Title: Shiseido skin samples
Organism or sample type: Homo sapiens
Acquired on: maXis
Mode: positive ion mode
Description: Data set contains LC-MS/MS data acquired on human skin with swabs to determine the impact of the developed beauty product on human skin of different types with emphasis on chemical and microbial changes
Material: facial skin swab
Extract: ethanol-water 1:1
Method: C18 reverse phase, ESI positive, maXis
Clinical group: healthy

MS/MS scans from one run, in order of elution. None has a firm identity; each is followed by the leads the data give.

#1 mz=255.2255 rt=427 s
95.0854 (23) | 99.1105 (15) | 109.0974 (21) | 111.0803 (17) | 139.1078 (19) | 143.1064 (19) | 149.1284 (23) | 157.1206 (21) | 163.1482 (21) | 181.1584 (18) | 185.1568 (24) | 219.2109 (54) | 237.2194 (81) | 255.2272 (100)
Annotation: Unknown.

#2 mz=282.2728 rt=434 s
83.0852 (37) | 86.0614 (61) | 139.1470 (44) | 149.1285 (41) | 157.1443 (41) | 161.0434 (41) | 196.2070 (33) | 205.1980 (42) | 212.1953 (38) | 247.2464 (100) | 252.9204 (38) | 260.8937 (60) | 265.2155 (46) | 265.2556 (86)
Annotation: Unknown.

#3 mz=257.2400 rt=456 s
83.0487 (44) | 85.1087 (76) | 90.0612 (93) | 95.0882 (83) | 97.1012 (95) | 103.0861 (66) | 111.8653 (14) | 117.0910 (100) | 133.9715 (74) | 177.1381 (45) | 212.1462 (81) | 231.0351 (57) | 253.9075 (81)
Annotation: Not annotated.

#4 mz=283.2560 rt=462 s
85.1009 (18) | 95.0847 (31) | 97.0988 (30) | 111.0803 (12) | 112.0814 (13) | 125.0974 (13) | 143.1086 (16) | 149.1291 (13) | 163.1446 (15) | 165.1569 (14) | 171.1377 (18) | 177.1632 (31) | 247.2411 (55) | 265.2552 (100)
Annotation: Unknown.

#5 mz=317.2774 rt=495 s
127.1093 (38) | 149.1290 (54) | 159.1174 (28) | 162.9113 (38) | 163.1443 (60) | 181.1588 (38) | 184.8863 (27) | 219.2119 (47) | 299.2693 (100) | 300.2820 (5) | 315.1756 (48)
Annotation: Mass differences fit H2O to 299.2693. Candidate ion formulas, none certain: C17H37N2O3+, score 0.62. If right, neutral C17H36N2O3, [M+H]+. Assuming C17H37N2O3+: assigned ions: 299.2693 C17H35N2O2+, 219.2119 C16H27+, 163.1443 C7H19N2O2+, 159.1174 C12H15+, 149.1290 C6H17N2O2+.

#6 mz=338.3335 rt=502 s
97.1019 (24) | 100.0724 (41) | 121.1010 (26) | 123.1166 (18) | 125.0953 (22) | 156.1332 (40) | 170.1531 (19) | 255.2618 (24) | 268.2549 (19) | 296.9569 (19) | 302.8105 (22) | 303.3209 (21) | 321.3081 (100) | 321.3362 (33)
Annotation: Mass differences fit NH3 to 321.3081. Low-mass fragments fit 97.1019 C7H13+.

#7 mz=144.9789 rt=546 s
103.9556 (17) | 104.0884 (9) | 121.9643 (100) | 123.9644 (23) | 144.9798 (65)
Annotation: Likely inorganic or metal-containing ion.

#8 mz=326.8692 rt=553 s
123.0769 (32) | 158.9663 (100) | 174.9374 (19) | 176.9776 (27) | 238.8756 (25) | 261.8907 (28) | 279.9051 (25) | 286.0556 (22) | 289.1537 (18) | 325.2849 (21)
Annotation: Likely inorganic or metal-containing ion. This scan alone may not settle the call.

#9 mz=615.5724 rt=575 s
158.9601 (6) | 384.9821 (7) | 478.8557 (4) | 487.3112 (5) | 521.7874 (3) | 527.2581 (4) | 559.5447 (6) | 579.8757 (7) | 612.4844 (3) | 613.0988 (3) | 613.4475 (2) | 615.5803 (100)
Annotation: Tentative composition C38H76N2NaO2+. This ion alone may not settle the call.

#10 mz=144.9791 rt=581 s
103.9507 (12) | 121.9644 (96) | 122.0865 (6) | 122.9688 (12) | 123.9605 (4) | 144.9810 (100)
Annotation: Likely inorganic or metal-containing ion. This scan alone may not settle the call.

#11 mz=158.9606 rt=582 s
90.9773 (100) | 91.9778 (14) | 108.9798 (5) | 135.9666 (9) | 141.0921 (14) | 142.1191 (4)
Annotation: Likely inorganic or metal-containing ion. This scan alone may not settle the call.

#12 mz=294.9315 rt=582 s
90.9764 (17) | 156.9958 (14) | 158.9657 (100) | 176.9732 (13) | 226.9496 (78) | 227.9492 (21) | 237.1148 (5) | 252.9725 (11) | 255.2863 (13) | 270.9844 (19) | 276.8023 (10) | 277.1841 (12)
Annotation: Likely inorganic or metal-containing ion.

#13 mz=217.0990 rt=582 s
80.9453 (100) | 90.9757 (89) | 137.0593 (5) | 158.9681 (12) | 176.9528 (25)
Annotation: Likely inorganic or metal-containing ion. This scan alone may not settle the call.

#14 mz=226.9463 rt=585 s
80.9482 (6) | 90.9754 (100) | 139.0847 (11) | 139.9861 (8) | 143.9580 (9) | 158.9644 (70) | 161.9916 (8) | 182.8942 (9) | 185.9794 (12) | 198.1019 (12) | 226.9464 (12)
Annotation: Likely inorganic or metal-containing ion. This scan alone may not settle the call.

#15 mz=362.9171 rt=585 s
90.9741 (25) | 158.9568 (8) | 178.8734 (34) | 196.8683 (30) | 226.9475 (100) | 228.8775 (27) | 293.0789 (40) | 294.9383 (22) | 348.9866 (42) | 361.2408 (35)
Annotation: Likely inorganic or metal-containing ion. This scan alone may not settle the call.

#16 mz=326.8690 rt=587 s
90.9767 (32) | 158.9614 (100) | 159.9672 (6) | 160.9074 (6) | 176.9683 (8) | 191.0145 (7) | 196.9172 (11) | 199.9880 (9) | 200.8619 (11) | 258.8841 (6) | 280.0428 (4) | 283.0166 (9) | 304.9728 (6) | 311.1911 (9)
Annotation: Likely inorganic or metal-containing ion. This scan alone may not settle the call.

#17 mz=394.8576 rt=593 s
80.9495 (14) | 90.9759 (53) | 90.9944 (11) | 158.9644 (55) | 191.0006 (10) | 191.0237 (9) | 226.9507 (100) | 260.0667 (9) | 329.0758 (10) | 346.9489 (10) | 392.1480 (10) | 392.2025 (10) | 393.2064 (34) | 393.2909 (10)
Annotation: Likely inorganic or metal-containing ion. This scan alone may not settle the call.

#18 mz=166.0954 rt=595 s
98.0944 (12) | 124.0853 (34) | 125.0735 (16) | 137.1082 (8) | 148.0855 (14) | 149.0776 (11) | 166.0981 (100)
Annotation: Mass differences fit H2O to 148.0855, C2H2O to 124.0853.

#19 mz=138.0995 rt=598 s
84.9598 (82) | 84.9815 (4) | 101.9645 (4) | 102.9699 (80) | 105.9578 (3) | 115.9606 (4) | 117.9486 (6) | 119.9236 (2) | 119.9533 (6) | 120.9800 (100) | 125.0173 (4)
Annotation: Likely inorganic or metal-containing ion.

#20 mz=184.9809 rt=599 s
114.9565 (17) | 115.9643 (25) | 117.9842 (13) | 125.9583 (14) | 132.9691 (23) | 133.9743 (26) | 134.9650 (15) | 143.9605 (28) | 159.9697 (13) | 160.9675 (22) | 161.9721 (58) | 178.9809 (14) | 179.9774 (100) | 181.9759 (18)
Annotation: Likely inorganic or metal-containing ion. This scan alone may not settle the call.

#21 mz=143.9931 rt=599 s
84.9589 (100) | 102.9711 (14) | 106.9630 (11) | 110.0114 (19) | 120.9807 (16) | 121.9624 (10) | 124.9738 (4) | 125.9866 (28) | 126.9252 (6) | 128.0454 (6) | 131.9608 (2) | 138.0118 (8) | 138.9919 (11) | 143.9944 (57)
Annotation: Likely inorganic or metal-containing ion.

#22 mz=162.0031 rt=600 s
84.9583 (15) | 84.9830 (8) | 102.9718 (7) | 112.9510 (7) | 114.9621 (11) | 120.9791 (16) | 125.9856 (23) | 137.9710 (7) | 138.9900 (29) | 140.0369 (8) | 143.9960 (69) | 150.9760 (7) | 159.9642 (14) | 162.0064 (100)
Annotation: Likely inorganic or metal-containing ion. This scan alone may not settle the call.

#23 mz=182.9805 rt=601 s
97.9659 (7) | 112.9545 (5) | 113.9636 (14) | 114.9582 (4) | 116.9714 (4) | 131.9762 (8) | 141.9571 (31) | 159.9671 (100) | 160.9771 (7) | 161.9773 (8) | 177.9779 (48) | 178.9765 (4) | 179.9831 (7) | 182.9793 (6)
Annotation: Likely inorganic or metal-containing ion.
